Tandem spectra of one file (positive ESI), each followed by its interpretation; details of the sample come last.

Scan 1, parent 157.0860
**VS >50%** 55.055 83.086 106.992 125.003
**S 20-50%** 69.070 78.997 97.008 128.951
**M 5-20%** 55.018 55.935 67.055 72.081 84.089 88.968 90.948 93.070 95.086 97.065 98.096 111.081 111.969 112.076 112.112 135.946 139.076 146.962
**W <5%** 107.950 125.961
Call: Composition C8H13O3+; not identified further. Possibly formed in the source. Much of the strong signal is not assigned to this ion. Elutes at 2.7 min.

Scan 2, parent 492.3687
**VS >50%** 474.358 [C29H48NO4+ (loss of H2O)]
**S 20-50%** 180.102 [C10H14NO2+] 475.361
**M 5-20%** 53.039 [C4H5+] 63.965 76.045 78.893 81.034 [C5H5O+] 84.081 [C5H10N+] 86.096 [C5H12N+] 88.894 91.889 100.076 [C5H10NO+] 124.076 [C7H10NO+] 128.071 [C6H10NO2+] 131.085 [C10H11+] 149.829 177.056 [C10H9O3+] 177.174 184.074 211.798 214.990 231.114 232.943 267.826 296.105 399.351 416.294
Call: Best ion formula, uncertain: C29H50NO5+. Estimated probability 0.87. Elutes at 3.3 min.

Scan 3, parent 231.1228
**VS >50%** 135.117 [C10H15+ (loss of CH4O5)]
**S 20-50%** 83.086 [C6H11+] 184.170
**M 5-20%** 55.055 [C4H7+] 69.070 [C5H9+] 79.054 [C6H7+] 81.070 [C6H9+] 93.070 [C7H9+] 95.086 [C7H11+] 97.065 [C6H9O+] 107.086 [C8H11+] 111.081 [C7H11O+] 119.086 [C9H11+] 121.101 [C9H13+] 133.101 [C10H13+ (loss of CH6O5)] 134.105 136.120 139.076 [C8H11O2+ (loss of C3H8O3)] 149.096 [C10H13O+ (loss of CH6O4)] 149.133 157.086 [C8H13O3+ (loss of C3H6O2)] 167.107 [C10H15O2+ (loss of CH2O2 + H2O)] 175.097 [C8H15O4+ (loss of C3H4O)] 177.128 185.173 195.138 213.112 [C11H17O4+ (loss of H2O)] 231.123 [precursor]
Call: Ion C11H19O5+, likely [M+H]+ of C11H18O5; structure open. Estimated probability 0.85. Elutes at 2.6 min.
Ranked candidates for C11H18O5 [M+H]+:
8-(oxiran-2-ylmethoxy)-8-oxooctanoic acid, O=C(O)CCCCCCC(=O)OCC1CO1 0.20
not listed 0.80

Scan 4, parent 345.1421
**VS >50%** 345.142 [precursor]
**S 20-50%** 86.097 [C5H12N+] 204.063 [C9H11NNaO3+]
**M 5-20%** 72.081 [C4H10N+] 89.060 [C4H9O2+] 185.165 211.076 [C14H11O2+] 213.160 265.143 [C15H21O4+ (loss of CHN2NaO)] 283.154
**W <5%** 70.065 [C4H8N+] 91.890 99.044 [C5H7O2+] 101.060 [C5H9O2+] 107.086 [C8H11+] 109.065 [C7H9O+] 116.071 [C5H10NO2+] 125.060 [C7H9O2+] 133.086 [C6H13O3+] 141.092 [C8H13O2+] 149.097 [C10H13O+] 165.091 [C10H13O2+] 173.129 [C8H17N2O2+] 183.102 [C10H15O3+] 205.067 206.043 [C8H9NNaO4+] 247.133 [C15H19O3+ (loss of CH3N2NaO2)] 293.175
Call: Ion C16H22N2NaO5+, likely [M+Na]+ of C16H22N2O5; structure open. This scan alone may not settle the call. Estimated probability 0.72. Elutes at 2.7 min.

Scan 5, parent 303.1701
**VS >50%** 180.102 [C10H14NO2+]
**S 20-50%** 124.076 [C7H10NO+]
**M 5-20%** 181.105
**W <5%** 96.081 116.071 120.081 125.079 132.029 138.092 188.092 258.170 303.170 [precursor]
Call: Best ion formula, uncertain: C17H23N2O3+. Estimated probability 0.53. Elutes at 2.9 min.

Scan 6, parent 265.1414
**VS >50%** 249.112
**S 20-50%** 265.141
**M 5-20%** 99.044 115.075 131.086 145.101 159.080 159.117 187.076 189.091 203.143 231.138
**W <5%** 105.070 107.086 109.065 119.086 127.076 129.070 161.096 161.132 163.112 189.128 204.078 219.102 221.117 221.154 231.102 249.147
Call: Small ions: 159.117 C12H15+, 115.075 C6H11O2+, 99.044 C5H7O2+. Elutes at 2.8 min.

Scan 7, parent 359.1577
**VS >50%** 204.063 [C9H11NNaO3+] 359.158 [precursor]
**M 5-20%** 81.070 [C6H9+] 86.096 [C5H12N+] 93.070 [C7H9+] 95.049 [C6H7O+] 95.085 [C7H11+] 99.044 [C5H7O2+] 109.065 [C7H9O+] 111.080 [C7H11O+] 119.086 [C9H11+] 123.081 [C8H11O+] 125.096 [C8H13O+] 126.092 [C7H12NO+] 127.075 [C7H11O2+] 135.081 [C9H11O+] 137.096 [C9H13O+] 143.107 [C8H15O2+] 147.066 [C6H11O4+] 149.060 [C9H9O2+] 149.096 [C10H13O+] 153.091 [C9H13O2+] 165.091 [C10H13O2+] 206.042 [C8H9NNaO4+] 232.094 [C11H15NNaO3+] 273.123 [C15H17N2O3+ (loss of C2H7NaO2)] 289.180 307.190
Call: Ion C17H24N2NaO5+, likely [M+Na]+ of C17H24N2O5; structure open. This scan alone may not settle the call. Estimated probability 0.71. Elutes at 3.1 min.

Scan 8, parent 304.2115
**VS >50%** 164.071 [C9H10NO2+]
**S 20-50%** 59.050 [C3H7O+] 136.076 180.102 182.082 286.238
**M 5-20%** 67.055 [C5H7+] 70.065 71.049 [C4H7O+] 72.081 81.070 [C6H9+] 90.977 93.070 [C7H9+] 95.086 [C7H11+] 99.044 [C5H7O2+] 107.086 [C8H11+] 109.065 [C7H9O+] 109.101 [C8H13+] 121.101 [C9H13+] 124.076 125.096 [C8H13O+] 138.092 143.107 [C8H15O2+] 188.071 224.238 243.159 [C13H23O4+ (loss of C2H7NO)] 250.216 287.242
Call: Best ion formula, uncertain: C15H30NO5+. This scan alone may not settle the call. Estimated probability 0.64. Elutes at 2.7 min.

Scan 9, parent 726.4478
**VS >50%** 89.060 [C4H9O2+] 133.086 [C6H13O3+]
**M 5-20%** 87.044 [C4H7O2+] 101.060 [C5H9O2+] 145.086 [C7H13O3+] 177.112 [C8H17O4+]
**W <5%** 57.034 59.050 73.029 73.065 83.049 90.063 99.044 107.070 127.076 131.071 134.089 171.102 175.097 178.116 189.112 195.123 215.128 221.138 239.149
Call: Ion C31H68NO17+, likely [M+NH4]+ of C31H64O17; structure open. Likely class: Glycerolipids. Estimated probability 0.81. Elutes at 2.8 min.
Ranked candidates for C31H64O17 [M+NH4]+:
OCCOCCOCCOCCOCCOCCOCCOCC(O)COCCOCCOCCOCCOCCOCCOCCO (in silico) 0.07
OCCOCCOCCOCCOCCOCCOCCOCCOCC(O)COCCOCCOCCOCCOCCOCCO (in silico) 0.03
not listed 0.90

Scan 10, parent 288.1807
**VS >50%** 109.101 [C8H13+] 209.154 [C13H21O2+ (loss of CH5NO3)] 227.164 [C13H23O3+ (loss of CH3NO2)]
**S 20-50%** 127.112 [C8H15O+] 217.122 [C14H17O2+ (loss of H9NO3)]
**M 5-20%** 93.070 [C7H9+] 95.049 [C6H7O+] 99.044 [C5H7O2+] 107.086 [C8H11+] 109.065 [C7H9O+] 111.081 [C7H11O+] 121.065 [C8H9O+] 121.101 [C9H13+] 123.081 [C8H11O+] 127.076 [C7H11O2+] 139.076 [C8H11O2+] 147.117 [C11H15+] 149.133 [C11H17+] 151.112 [C10H15O+] 167.107 [C10H15O2+] 173.133 [C13H17+] 175.112 [C12H15O+] 191.143 [C13H19O+ (loss of CH7NO4)] 193.123 [C12H17O2+ (loss of C2H9NO3)] 199.112 [C14H15O+ (loss of H11NO4)] 225.148 [C13H21O3+ (loss of CH5NO2)] 235.133 [C14H19O3+ (loss of 2 H2O + NH3)] 253.144 [C14H21O4+ (loss of H2O + NH3)]
Call: Ion C14H26NO5+, likely [M+NH4]+ of C14H22O5; structure open. Estimated probability 0.77. Elutes at 2.8 min.

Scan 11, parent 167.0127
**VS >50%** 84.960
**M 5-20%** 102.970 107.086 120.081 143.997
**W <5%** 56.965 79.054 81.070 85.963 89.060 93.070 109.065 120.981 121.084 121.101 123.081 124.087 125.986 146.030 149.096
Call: Reads as calcium adduct ion (CaC5H7N2O2+). Estimated probability 0.86. Elutes at 3.3 min.

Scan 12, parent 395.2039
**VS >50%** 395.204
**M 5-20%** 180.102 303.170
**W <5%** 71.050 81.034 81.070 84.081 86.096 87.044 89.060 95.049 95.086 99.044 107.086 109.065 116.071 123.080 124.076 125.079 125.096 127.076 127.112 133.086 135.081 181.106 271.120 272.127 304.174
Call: Composition C19H32NaO7+; not identified further. This ion alone may not settle the call. Elutes at 3.0 min.

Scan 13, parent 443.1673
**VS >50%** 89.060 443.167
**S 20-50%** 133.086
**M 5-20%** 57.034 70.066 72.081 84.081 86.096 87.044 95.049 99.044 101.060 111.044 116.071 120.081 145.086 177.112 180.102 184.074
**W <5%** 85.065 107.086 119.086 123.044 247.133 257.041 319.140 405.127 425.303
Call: Small ions: 145.086 C7H13O3+, 133.086 C6H13O3+, 120.081 C8H10N+, 116.071 C5H10NO2+, 111.044 C6H7O2+, 101.060 C5H9O2+, 99.044 C5H7O2+, 95.049 C6H7O+, 89.060 C4H9O2+, 87.044 C4H7O2+, 86.096 C5H12N+, 84.081 C5H10N+, 72.081 C4H10N+, 70.066 C4H8N+, 57.034 C3H5O+. Elutes at 2.8 min.

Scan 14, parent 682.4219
**VS >50%** 89.060 [C4H9O2+] 133.086 [C6H13O3+]
**M 5-20%** 87.044 [C4H7O2+] 101.060 [C5H9O2+] 145.086 [C7H13O3+] 177.112 [C8H17O4+]
**W <5%** 57.034 59.050 73.029 73.065 83.049 90.063 99.044 107.070 127.076 131.071 134.089 171.102 175.097 178.116 189.112 195.123 215.128 221.138 239.149
Call: Ion C29H64NO16+, likely [M+NH4]+ of C29H60O16; structure open. Estimated probability 0.79. Elutes at 2.8 min.
Ranked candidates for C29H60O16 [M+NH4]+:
OCCOCCOCCOCCOCCOCCOCCOCC(O)COCCOCCOCCOCCOCCOCCO (in silico) 0.09
COC(O)COCCOCCOCCOCCOCCOCCOCCOCCOCCOCCOCCOCCOCCO 0.05
OCCOCCOCCOCCOCCOCCOCC(O)CC(O)COCCOCCOCCOCCOCCOCCO (in silico) 0.03
not listed 0.83

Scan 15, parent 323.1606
**VS >50%** 164.071 [C9H10NO2+] 182.081 [C9H12NO3+]
**S 20-50%** 124.076 [C7H10NO+]
**M 5-20%** 136.076 [C8H10NO+] 165.074 183.085
**W <5%** 125.079 138.092
Call: Best ion formula, uncertain: C16H23N2O5+. Estimated probability 0.51. Elutes at 2.7 min.

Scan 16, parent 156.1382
**VS >50%** 72.081 [C4H10N+ (loss of C5H8O)]
**M 5-20%** 57.070 [C4H9+ (loss of C5H9NO)] 97.008 106.992 125.003
**W <5%** 55.055 67.055 73.084 78.997 97.065 112.076
Call: Ion C9H18NO+, likely [M+H]+ of C9H17NO; structure open. Estimated probability 0.81. Elutes at 3.2 min.

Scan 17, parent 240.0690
**VS >50%** 240.069 [precursor]
**S 20-50%** 197.051 [C9H11NO2S+•]
**M 5-20%** 95.049 [C6H7O+] 99.044 [C5H7O2+] 109.065 [C7H9O+] 116.071 [C5H10NO2+] 123.081 [C8H11O+] 135.081 [C9H11O+] 137.096 [C9H13O+] 212.074 [C10H14NO2S+ (loss of CO)] 221.117 223.133 225.045 [C10H11NO3S+•]
**W <5%** 71.049 [C4H7O+] 85.028 [C4H5O2+] 95.086 [C7H11+] 107.086 [C8H11+] 111.081 [C7H11O+] 119.086 [C9H11+] 121.101 [C9H13+] 128.071 [C6H10NO2+] 161.096 [C11H13O+ (loss of HNO2S)] 163.075 [C10H11O2+ (loss of CH3NOS)] 163.112 165.091 [C10H13O2+ (loss of CHNOS)] 166.086 [C9H12NO2+ (loss of C2H2OS)] 198.023 [C8H8NO3S+ (loss of C3H6)] 221.165
Call: Best ion formula, uncertain: C11H14NO3S+. Estimated probability 0.57. Elutes at 2.6 min.

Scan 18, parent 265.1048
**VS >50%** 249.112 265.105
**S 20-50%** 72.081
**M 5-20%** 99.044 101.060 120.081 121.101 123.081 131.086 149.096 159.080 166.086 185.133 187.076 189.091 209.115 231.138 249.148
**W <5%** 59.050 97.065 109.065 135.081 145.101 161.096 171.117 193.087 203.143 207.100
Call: Small ions: 149.096 C10H13O+, 135.081 C9H11O+, 123.081 C8H11O+, 121.101 C9H13+, 120.081 C8H10N+, 109.065 C7H9O+, 101.060 C5H9O2+, 99.044 C5H7O2+, 97.065 C6H9O+, 72.081 C4H10N+, 59.050 C3H7O+. Elutes at 2.7 min.

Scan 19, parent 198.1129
**VS >50%** 124.076 [C7H10NO+ (loss of C3H6O2)] 198.113 [precursor]
**S 20-50%** 128.951 152.107 [C9H14NO+ (loss of CH2O2)]
**M 5-20%** 74.097 [C4H12N+] 85.028 [C4H5O2+] 93.070 [C7H9+] 95.049 [C6H7O+] 95.086 [C7H11+] 96.044 [C5H6NO+] 100.076 [C5H10NO+ (loss of C5H6O2)] 106.992 107.086 [C8H11+ (loss of C2H5NO3)] 121.102 [C9H13+ (loss of CH3NO3)] 123.080 [C8H11O+ (loss of C2H5NO2)] 125.003 125.079 125.096 [C8H13O+ (loss of C2H3NO2)] 135.946 137.096 [C9H13O+ (loss of CH3NO2)] 138.092 [C8H12NO+ (loss of C2H4O2)] 140.047 [C7H8O3+•] 146.962 158.003 158.961 166.086 [C9H12NO2+ (loss of CH4O)] 181.086 [C10H13O3+ (loss of NH3)] 181.122
Call: Ion C10H16NO3+, likely [M+H]+ of C10H15NO3; structure open. Estimated probability 0.71. Elutes at 2.9 min.
Ranked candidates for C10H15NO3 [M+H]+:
2-Carbomethoxytropinone, COC(=O)C1C(=O)CC2CCC1N2C 0.07
(4-ethyl-1-methyl-5-oxo-2H-pyrrol-2-yl) propanoate, CCC(=O)OC1C=C(CC)C(=O)N1C 0.03
not listed 0.90
